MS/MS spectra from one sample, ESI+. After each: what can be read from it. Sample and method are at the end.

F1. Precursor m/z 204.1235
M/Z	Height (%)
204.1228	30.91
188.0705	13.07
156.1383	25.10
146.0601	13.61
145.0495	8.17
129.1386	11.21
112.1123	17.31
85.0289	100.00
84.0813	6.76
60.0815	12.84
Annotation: Tentative composition C9H18NO4+. Estimated probability 0.87. Elutes at 121 s.
Peaks: m/z 60.0815 C3H10N+ | m/z 84.0813 C5H10N+ | m/z 85.0289 C4H5O2+ | m/z 112.1123 C7H14N+ | m/z 145.0495 C6H9O4+ | m/z 204.1228 precursor

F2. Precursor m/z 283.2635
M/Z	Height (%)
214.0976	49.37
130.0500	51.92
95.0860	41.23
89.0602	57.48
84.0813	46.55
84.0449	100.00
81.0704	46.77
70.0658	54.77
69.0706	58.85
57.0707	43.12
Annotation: By mass alone: 95.0860 C7H11+, 89.0602 C4H9O2+, 81.0704 C6H9+, 70.0658 C4H8N+, 69.0706 C5H9+, 57.0707 C4H9+. Possible markers: 89.0602 (polyethylene glycol unit), 70.0658 (proline immonium). Elutes at 121 s.

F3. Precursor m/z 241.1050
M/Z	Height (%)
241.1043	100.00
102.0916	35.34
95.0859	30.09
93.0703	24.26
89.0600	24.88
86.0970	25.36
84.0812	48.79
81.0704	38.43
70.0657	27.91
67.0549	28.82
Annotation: By mass alone: 102.0916 C5H12NO+, 95.0859 C7H11+, 89.0600 C4H9O2+, 86.0970 C5H12N+, 84.0812 C5H10N+, 81.0704 C6H9+, 70.0657 C4H8N+, 67.0549 C5H7+. Possible markers: 89.0600 (polyethylene glycol unit), 86.0970 (leucine or isoleucine immonium), 84.0812 (lysine or pipecolate immonium). Elutes at 121 s.

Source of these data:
Species: Mus musculus
Instrument: Q Exactive
Latitude and longitude as deposited: 35.19 N, 97.44 W
Extract: methanol-water (1:1)
Method: C8 column, positive mode, Q Exactive
Material: heart slices
Project: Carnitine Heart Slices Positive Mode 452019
